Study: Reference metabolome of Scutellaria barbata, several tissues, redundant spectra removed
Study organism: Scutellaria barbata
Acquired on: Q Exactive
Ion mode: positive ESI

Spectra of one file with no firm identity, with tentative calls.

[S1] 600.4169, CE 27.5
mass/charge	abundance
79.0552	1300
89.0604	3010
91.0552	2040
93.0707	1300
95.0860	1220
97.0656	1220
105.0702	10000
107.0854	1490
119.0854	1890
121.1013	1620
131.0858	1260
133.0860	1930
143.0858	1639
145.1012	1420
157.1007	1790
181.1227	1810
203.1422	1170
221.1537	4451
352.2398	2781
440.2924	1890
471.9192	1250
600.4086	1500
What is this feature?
By mass alone: 145.1012 C11H13+, 143.0858 C11H11+, 133.0860 C6H13O3+, 131.0858 C10H11+, 121.1013 C9H13+, 119.0854 C9H11+, 107.0854 C8H11+, 105.0702 C8H9+, 95.0860 C7H11+, 89.0604 C4H9O2+. No formula scored well. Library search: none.

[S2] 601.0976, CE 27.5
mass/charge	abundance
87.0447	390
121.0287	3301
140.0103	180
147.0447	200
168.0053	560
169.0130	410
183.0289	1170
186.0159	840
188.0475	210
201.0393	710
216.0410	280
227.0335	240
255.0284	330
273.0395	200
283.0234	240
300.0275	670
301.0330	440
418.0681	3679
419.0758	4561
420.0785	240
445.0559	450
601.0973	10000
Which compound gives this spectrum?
Formula candidates: C31H21O13+ (score 0.83, explains 93%). If right, neutral C31H20O13, [M+H]+. Under C31H21O13+: fragment formulas: 445.0559 C24H13O9+, 419.0758 C23H15O8+, 273.0395 C14H9O6+, 227.0335 C13H7O4+, 201.0393 C8H9O6+, 183.0289 C8H7O5+, 169.0130 C7H5O5+, 147.0447 C9H7O2+, 121.0287 C7H5O2+, 87.0447 C4H7O2+. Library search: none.

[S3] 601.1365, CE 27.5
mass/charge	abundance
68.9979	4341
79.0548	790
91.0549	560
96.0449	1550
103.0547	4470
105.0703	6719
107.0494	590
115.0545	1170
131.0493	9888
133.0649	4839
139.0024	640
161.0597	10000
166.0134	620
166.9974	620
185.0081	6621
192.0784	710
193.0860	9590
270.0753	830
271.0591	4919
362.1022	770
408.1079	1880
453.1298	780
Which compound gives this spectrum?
By mass alone: 115.0545 C9H7+, 107.0494 C7H7O+, 105.0703 C8H9+, 103.0547 C8H7+, 96.0449 C5H6NO+, 91.0549 C7H7+, 79.0548 C6H7+. No formula scored well. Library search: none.

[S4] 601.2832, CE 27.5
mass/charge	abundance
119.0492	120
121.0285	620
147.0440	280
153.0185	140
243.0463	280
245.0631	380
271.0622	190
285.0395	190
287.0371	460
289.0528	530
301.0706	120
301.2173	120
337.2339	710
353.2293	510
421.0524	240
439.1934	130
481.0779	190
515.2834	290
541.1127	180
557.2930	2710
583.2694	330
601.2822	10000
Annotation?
Tentative composition C27H46NaO13+.
Peaks: m/z 601.2822 C27H46NaO13+ precursor; m/z 557.2930 C26H46NaO11+ (loss of CO2); m/z 515.2834 C24H44NaO10+ (loss of C3H2O3); m/z 439.1934 C20H32NaO9+; m/z 353.2293 C18H34NaO5+; m/z 301.2173 C20H29O2+; m/z 301.0706 C16H13O6+; m/z 289.0528 C9H14NaO9+; m/z 287.0371 C9H12NaO9+; m/z 285.0395 C15H9O6+; m/z 245.0631 C8H14NaO7+; m/z 153.0185 C7H5O4+; m/z 147.0440 C9H7O2+; m/z 121.0285 C7H5O2+; m/z 119.0492 C8H7O+

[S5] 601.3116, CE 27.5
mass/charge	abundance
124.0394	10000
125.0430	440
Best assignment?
Tentative composition C32H45N2O9+.
Structure candidates for C32H41NO9 [M+NH4]+, most likely first: 0.20 CC(=O)OC(CC1=CC(=O)OC1)C1(C)C2CCC=C(C)C2(C)C(OC(=O)c2cccnc2)C(OC(=O)C(C)C)C1(C)O; 0.80 other
Peaks: m/z 124.0394 C6H6NO2+

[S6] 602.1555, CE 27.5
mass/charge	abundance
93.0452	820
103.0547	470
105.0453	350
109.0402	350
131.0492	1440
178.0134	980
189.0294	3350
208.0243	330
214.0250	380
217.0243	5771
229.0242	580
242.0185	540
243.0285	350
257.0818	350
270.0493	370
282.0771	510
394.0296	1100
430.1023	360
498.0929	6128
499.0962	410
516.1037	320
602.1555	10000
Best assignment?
By mass alone: 109.0402 C5H5N2O+, 105.0453 C6H5N2+, 103.0547 C8H7+, 93.0452 C5H5N2+. No formula scored well. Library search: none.

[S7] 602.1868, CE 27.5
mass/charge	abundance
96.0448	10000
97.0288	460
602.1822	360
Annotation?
By mass alone: 96.0448 C5H6NO+. Formula candidates: C29H32NO13+ (score 0.75, explains 96%). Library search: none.

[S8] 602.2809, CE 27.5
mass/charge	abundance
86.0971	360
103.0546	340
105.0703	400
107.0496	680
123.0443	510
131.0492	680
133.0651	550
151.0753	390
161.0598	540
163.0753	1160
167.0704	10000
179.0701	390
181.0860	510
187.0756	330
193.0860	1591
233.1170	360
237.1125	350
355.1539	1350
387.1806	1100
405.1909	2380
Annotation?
[M+NH4]+ of C28H40O13; a weak lead is COc1cc(CC(CO)C(COC2OC(CO)C(O)C(O)C2O)Cc2cc(OC)c(O)c(OC)c2)cc(OC)c1O or something close to it. Likely class: Lignan glycosides.
Structure candidates for C28H40O13 [M+NH4]+, most likely first: 0.23 COc1cc(CC(CO)C(COC2OC(CO)C(O)C(O)C2O)Cc2cc(OC)c(O)c(OC)c2)cc(OC)c1O; 0.04 COCC(Cc1cc(OC)c(O)c(OC)c1)C(COC1OC(CO)C(O)C(O)C1O)Cc1cc(O)c(O)c(OC)c1; 0.03 COc1cc(CC(CO)C(CO)Cc2cc(OC)c(OC3OC(CO)C(O)C(O)C3O)c(OC)c2)cc(OC)c1O; 0.70 other
Peaks: m/z 405.1909 C22H29O7+; m/z 193.0860 C11H13O3+; m/z 181.0860 C10H13O3+; m/z 167.0704 C9H11O3+; m/z 163.0753 C10H11O2+; m/z 161.0598 C10H9O2+; m/z 133.0651 C9H9O+; m/z 131.0492 C9H7O+; m/z 123.0443 C7H7O2+; m/z 107.0496 C7H7O+; m/z 105.0703 C8H9+

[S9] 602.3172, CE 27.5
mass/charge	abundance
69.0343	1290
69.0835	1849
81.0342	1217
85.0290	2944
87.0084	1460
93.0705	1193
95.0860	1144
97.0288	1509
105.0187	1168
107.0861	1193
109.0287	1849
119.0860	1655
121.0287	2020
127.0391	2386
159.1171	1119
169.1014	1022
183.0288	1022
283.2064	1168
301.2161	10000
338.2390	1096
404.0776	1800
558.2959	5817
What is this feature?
Tentative composition C29H48NO12+.
Peaks: m/z 301.2161 C20H29O2+; m/z 283.2064 C20H27O+; m/z 183.0288 C8H7O5+; m/z 169.1014 C13H13+; m/z 159.1171 C12H15+; m/z 127.0391 C6H7O3+; m/z 121.0287 C7H5O2+; m/z 119.0860 C9H11+; m/z 109.0287 C6H5O2+; m/z 107.0861 C8H11+; m/z 105.0187 C3H5O4+; m/z 97.0288 C5H5O2+; m/z 95.0860 C7H11+; m/z 93.0705 C7H9+; m/z 87.0084 C3H3O3+; m/z 85.0290 C4H5O2+; m/z 81.0342 C5H5O+; m/z 69.0343 C4H5O+

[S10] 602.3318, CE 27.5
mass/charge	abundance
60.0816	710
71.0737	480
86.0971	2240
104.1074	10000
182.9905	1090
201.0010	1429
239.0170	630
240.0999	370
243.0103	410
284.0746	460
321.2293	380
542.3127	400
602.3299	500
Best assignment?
By mass alone: 104.1074 C5H14NO+, 86.0971 C5H12N+. Formula candidates: C31H49NNaO9+ (score 0.09, explains 84%). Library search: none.

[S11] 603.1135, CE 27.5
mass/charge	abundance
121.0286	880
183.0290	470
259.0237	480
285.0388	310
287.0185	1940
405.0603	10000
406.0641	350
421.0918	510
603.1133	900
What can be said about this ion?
Tentative composition C31H23O13+.
Peaks: m/z 603.1133 C31H23O13+ precursor; m/z 421.0918 C23H17O8+; m/z 405.0603 C22H13O8+; m/z 259.0237 C13H7O6+; m/z 183.0290 C8H7O5+; m/z 121.0286 C7H5O2+

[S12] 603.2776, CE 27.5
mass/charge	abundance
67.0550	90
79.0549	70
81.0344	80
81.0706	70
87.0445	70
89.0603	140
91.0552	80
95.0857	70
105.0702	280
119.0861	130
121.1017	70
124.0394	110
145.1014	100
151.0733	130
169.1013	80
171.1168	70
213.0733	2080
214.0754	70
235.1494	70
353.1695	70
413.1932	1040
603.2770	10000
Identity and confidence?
By mass alone: 124.0394 C6H6NO2+, 119.0861 C9H11+, 105.0702 C8H9+, 89.0603 C4H9O2+. No formula scored well. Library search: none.

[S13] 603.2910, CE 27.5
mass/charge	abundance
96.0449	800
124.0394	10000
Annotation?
Tentative composition C31H43N2O10+.
Peaks: m/z 124.0394 C6H6NO2+; m/z 96.0449 C5H6NO+

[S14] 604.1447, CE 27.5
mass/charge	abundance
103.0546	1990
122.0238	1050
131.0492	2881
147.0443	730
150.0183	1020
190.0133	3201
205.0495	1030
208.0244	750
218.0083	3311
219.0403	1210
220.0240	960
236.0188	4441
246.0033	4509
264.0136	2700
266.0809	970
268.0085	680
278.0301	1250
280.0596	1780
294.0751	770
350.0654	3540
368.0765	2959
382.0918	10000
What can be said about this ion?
By mass alone: 103.0546 C8H7+. No formula scored well. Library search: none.

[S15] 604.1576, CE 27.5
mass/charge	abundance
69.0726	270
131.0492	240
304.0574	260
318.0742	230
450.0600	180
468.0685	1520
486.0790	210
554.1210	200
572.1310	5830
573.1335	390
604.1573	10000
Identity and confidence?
Losses from the precursor: CH4O to 572.1310. Formula candidates: C33H27NNaO9+ (score 0.18, explains 80%). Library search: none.
